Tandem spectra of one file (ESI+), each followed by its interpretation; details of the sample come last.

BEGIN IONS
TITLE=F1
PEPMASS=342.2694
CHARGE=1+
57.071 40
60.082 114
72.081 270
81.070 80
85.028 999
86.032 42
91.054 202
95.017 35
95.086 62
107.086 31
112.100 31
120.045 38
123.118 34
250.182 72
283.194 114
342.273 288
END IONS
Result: By mass alone: 95.086 C7H11+, 91.054 C7H7+, 85.028 C4H5O2+, 81.070 C6H9+, 72.081 C4H10N+, 60.082 C3H10N+. Formula: undetermined. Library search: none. Eluted at 248 s.

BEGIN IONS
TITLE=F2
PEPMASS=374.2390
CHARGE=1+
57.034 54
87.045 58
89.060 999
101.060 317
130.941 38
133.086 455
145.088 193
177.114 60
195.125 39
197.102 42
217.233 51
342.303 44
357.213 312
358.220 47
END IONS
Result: [M+NH4]+ of C15H32O9; a weak lead is 1,3-bis[2-[2-(2-hydroxyethoxy)ethoxy]ethoxy]propan-2-ol, OCCOCCOCCOCC(O)COCCOCCOCCO or something close to it. Likely class: Glycerolipids. Estimated probability 0.50. Eluted at 98 s.
Structure candidates for C15H32O9 [M+NH4]+, most likely first: 1,3-bis[2-[2-(2-hydroxyethoxy)ethoxy]ethoxy]propan-2-ol, OCCOCCOCCOCC(O)COCCOCCOCCO: 32%; OCCOCCOCC(COCCOCCO)OCCOCCO: 7%; OCCOCCOCCOCCOCCOCCOCC(O)CO: 4%; not listed: 57%
Peaks: 57.034: C3H5O+; 87.045: C4H7O2+; 89.060: C4H9O2+; 101.060: C5H9O2+; 133.086: C6H13O3+; 197.102: C7H17O6+; 357.213: C15H33O9+

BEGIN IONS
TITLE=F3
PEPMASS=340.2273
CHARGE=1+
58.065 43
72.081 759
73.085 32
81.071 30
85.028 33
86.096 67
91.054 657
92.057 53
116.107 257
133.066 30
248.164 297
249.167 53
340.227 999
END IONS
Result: Ion C22H30NO2+, likely [M+H]+ of C22H29NO2; structure open. Estimated probability 0.82. Eluted at 234 s.
Peaks: 58.065: C3H8N+; 72.081: C4H10N+; 85.028: C4H5O2+; 86.096: C5H12N+; 91.054: C7H7+; 116.107: C6H14NO+; 248.164: C15H22NO2+; 340.227: C22H30NO2+ (precursor)

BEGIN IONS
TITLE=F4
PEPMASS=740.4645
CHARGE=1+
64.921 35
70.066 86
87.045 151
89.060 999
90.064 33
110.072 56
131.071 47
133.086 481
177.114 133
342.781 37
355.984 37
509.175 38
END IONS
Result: Likely HO-PEG16-OH, OCCOCCOCCOCCOCCOCCOCCOCCOCCOCCOCCOCCOCCOCCOCCOCCO (C32H66O17, [M+NH4]+). Likely class: Organooxygen compounds. Estimated probability 0.83. Eluted at 164 s.
Structure candidates for C32H66O17 [M+NH4]+, most likely first: HO-PEG16-OH, OCCOCCOCCOCCOCCOCCOCCOCCOCCOCCOCCOCCOCCOCCOCCOCCO: 83%; not listed: 17%
Peaks: 87.045: C4H7O2+; 89.060: C4H9O2+; 131.071: C6H11O3+; 133.086: C6H13O3+; 177.114: C11H15NO+•

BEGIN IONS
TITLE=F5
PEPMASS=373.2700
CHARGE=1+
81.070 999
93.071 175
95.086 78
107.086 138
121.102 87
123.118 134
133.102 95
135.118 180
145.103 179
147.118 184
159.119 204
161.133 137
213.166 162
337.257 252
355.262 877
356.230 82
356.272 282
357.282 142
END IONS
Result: By mass alone: 161.133 C12H17+, 133.102 C10H13+, 123.118 C9H15+, 121.102 C9H13+, 107.086 C8H11+, 95.086 C7H11+, 93.071 C7H9+, 81.070 C6H9+. Candidate ion formulas, none certain: C22H38NaO3+, score 0.09. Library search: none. Eluted at 259 s.

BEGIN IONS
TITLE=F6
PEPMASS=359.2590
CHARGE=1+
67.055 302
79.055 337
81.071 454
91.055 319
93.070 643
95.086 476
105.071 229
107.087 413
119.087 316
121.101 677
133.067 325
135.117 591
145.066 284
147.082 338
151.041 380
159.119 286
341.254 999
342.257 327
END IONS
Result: Ion formula C23H35O3+; adduct and structure open. Eluted at 236 s.

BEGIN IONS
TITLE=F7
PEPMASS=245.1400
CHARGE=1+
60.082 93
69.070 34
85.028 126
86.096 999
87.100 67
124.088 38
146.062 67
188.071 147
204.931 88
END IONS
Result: By mass alone: 86.096 C5H12N+, 85.028 C4H5O2+, 60.082 C3H10N+. Candidate ion formulas, none certain: C13H17N4O+, score 0.28. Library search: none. Eluted at 98 s.

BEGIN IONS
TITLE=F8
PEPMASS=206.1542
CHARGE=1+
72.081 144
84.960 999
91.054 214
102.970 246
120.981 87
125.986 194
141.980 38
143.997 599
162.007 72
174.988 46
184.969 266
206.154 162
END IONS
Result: Best ion formula, uncertain: C13H20NO+. Another ion of the same compound would help confirm this. Some main peaks are unassigned, so the spectrum may be mixed. Eluted at 107 s.

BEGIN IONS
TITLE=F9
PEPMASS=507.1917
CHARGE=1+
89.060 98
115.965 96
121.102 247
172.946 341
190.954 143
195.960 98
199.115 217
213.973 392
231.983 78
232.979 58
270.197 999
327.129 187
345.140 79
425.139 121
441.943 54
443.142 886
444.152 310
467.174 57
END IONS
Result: Mass differences fit C6H12O6 to 327.129. By mass alone: 89.060 C4H9O2+. Formula: undetermined. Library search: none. Eluted at 227 s.

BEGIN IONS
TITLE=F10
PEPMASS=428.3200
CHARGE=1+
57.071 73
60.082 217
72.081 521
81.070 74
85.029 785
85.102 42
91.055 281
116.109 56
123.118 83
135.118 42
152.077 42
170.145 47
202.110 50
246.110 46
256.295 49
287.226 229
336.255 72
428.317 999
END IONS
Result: By mass alone: 123.118 C9H15+, 91.055 C7H7+, 85.102 C6H13+, 85.029 C4H5O2+, 81.070 C6H9+, 72.081 C4H10N+, 60.082 C3H10N+, 57.071 C4H9+. Candidate ion formulas, none certain: C24H46NO3S+, score 0.24. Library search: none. Eluted at 244 s.

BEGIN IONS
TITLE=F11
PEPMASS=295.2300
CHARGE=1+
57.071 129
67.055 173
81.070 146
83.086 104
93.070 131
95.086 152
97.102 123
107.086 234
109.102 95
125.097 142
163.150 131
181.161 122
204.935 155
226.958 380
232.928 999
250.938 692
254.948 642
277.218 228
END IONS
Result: By mass alone: 95.086 C7H11+, 93.070 C7H9+, 83.086 C6H11+, 81.070 C6H9+, 67.055 C5H7+, 57.071 C4H9+. Formula: undetermined. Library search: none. Eluted at 225 s.

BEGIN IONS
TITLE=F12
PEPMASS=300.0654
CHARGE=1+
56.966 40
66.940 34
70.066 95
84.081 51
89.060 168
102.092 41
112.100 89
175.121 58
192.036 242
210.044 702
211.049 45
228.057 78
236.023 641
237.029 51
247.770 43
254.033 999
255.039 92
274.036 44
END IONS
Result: By mass alone: 89.060 C4H9O2+, 84.081 C5H10N+, 70.066 C4H8N+. Formula: undetermined. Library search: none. Eluted at 83 s.

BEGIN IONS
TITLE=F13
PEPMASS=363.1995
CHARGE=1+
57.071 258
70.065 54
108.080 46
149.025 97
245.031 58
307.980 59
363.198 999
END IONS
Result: By mass alone: 70.065 C4H8N+, 57.071 C4H9+. Formula: undetermined. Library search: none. Eluted at 123 s.

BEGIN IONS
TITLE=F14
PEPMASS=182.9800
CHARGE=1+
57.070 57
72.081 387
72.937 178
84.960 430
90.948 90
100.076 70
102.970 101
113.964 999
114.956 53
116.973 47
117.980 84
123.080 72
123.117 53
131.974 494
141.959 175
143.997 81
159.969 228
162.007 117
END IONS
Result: Likely inorganic or metal-containing ion. Estimated probability 0.80. Eluted at 181 s.

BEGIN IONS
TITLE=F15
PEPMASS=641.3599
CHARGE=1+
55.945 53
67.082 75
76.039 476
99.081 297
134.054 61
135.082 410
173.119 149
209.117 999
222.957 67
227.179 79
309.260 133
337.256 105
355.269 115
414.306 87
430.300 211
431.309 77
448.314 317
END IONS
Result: Ion C32H53N2O11+, likely [M+NH4]+ of C32H49NO11; structure open. This scan alone may not settle the call. Estimated probability 0.75. Eluted at 217 s.
Structure candidates for C32H49NO11 [M+NH4]+, most likely first: CC(CCC(=O)NCC(=O)O)C1CCC2C3CCC4CC(OC(=O)C(O)C(O)C(O)C(O)C=O)CCC4(C)C3CC(=O)C12C (in silico): 6%; CC(CCC(=O)NCC(=O)O)C1CCC2C3CCC4CC(OC5OC(C(=O)O)C(O)C(O)C5O)CCC4(C)C3CC(=O)C12C (in silico): 4%; not listed: 90%
Peaks: 76.039: C2H6NO2+; 99.081: C6H11O+; 173.119: C12H15N+•; 209.117: C12H17O3+; 227.179: C17H23+; 309.260: C23H33+; 337.256: C17H37O6+; 430.300: C29H38N2O+•; 431.309: C22H43N2O6+

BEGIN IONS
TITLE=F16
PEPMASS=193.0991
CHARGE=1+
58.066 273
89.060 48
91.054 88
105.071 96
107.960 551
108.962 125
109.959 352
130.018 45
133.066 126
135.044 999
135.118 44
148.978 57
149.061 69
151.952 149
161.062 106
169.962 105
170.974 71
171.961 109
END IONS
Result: By mass alone: 105.071 C8H9+, 91.054 C7H7+, 58.066 C3H8N+. Formula: undetermined. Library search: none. Eluted at 258 s.

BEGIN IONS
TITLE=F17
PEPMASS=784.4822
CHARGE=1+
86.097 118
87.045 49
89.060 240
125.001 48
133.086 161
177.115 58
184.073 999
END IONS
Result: By mass alone: 89.060 C4H9O2+, 86.097 C5H12N+. Formula: undetermined. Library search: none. Eluted at 167 s.

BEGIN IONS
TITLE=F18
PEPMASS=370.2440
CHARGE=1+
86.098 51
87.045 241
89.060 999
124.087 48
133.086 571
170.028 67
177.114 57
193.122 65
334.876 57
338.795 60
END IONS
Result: Ion C16H36NO8+, likely [M+NH4]+ of C16H32O8; structure open. Estimated probability 0.87. Eluted at 158 s.
Structure candidates, most likely first: 1,4,7,10,13,16,19,22-octaoxacyclotetracosane, C1COCCOCCOCCOCCOCCOCCOCCO1 as [M+NH4]+: 35%; NCCOCCOCCOCCOCCOCCOCCOCCO as [M+H]+: 4%; not listed: 61%
Peaks: 87.045: C4H7O2+; 89.060: C4H9O2+; 133.086: C6H13O3+; 193.122: C12H17O2+

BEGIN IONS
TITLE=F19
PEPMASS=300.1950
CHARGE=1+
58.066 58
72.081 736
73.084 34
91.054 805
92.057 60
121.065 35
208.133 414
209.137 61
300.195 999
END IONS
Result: Best ion formula, uncertain: C19H26NO2+. Estimated probability 0.82. Eluted at 190 s.
Structure candidates for C19H26NO2 [M]+, most likely first: benzyl-dimethyl-[2-(2-phenoxyethoxy)ethyl]azanium, C[N+](C)(CCOCCOc1ccccc1)Cc1ccccc1: 30%; not listed: 70%
Peaks: 58.066: C3H8N+; 72.081: C4H10N+; 91.054: C7H7+; 121.065: C8H9O+; 208.133: C12H18NO2+; 300.195: C19H26NO2+ (precursor)

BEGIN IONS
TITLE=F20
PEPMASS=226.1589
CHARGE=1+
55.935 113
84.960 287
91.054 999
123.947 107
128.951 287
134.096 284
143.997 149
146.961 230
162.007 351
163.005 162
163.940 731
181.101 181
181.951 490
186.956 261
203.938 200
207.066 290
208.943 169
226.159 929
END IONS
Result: Best ion formula, uncertain: C16H20N+. Some main peaks are unassigned, so the spectrum may be mixed. Eluted at 137 s.

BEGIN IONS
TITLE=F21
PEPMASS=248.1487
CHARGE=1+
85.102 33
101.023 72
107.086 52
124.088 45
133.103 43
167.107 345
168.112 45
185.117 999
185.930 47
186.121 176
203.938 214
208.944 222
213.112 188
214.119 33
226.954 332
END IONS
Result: Best ion formula, uncertain: C11H22NO5+. Estimated probability 0.87. Eluted at 157 s.
Peaks: 101.023: C4H5O3+; 107.086: C8H11+; 167.107: C10H15O2+; 185.117: C10H17O3+; 213.112: C11H17O4+

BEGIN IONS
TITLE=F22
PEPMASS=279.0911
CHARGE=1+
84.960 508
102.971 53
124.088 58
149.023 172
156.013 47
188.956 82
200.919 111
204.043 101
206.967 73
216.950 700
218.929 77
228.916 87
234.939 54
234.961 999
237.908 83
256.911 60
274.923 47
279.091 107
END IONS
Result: Best ion formula, uncertain: C18H16OP+. Some main peaks are unassigned, so the spectrum may be mixed. Eluted at 12 s.

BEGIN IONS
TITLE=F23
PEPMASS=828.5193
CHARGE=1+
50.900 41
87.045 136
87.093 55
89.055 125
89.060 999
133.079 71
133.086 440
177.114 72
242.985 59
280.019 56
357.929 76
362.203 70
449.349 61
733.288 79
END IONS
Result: By mass alone: 89.060 C4H9O2+, 87.045 C4H7O2+. Formula: undetermined. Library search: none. Eluted at 170 s.

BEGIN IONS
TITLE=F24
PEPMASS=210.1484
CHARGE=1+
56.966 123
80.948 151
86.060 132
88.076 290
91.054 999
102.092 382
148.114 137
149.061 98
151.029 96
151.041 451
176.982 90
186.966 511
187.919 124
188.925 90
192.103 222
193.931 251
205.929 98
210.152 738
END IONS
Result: By mass alone: 102.092 C5H12NO+, 91.054 C7H7+, 88.076 C4H10NO+, 86.060 C4H8NO+. Formula: undetermined. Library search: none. Eluted at 52 s.

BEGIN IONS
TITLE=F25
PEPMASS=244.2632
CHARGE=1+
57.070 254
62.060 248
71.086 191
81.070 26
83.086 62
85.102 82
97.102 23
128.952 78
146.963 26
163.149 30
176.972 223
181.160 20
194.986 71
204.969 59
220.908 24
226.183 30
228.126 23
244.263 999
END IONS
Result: Ion C15H34NO+, likely [M+H]+ of C15H33NO; structure open. Estimated probability 0.79. Eluted at 251 s.
Peaks: 57.070: C4H9+; 62.060: C2H8NO+; 71.086: C5H11+; 81.070: C6H9+; 83.086: C6H11+; 85.102: C6H13+; 97.102: C7H13+; 244.263: C15H34NO+ (precursor)

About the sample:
Organism: Homo sapiens
Acquired on: Q Exactive
Preparation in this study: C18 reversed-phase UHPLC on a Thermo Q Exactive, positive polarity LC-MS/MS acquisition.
Material: blood plasma
Method: C18 RP-UHPLC, positive mode, Q Exactive
Study: ONR HumanStudy
Keywords: Sleep
MassIVE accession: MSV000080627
